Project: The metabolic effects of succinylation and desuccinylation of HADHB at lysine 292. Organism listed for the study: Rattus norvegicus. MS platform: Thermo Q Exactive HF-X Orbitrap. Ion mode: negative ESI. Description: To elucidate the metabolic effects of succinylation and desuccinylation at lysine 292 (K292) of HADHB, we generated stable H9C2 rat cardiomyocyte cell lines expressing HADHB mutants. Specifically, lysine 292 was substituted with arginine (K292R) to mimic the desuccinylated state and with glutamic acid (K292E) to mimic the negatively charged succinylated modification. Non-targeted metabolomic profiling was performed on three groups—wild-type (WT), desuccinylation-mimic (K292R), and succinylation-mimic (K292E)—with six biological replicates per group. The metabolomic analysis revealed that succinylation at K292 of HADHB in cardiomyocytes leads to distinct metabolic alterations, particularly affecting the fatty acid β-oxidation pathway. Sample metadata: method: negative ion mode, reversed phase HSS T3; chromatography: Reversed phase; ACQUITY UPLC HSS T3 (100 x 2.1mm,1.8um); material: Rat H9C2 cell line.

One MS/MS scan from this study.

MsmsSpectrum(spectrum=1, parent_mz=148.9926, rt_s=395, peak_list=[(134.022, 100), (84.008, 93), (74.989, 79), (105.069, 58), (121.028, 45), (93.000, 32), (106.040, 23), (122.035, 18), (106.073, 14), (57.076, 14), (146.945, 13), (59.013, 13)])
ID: No confident match or formula.
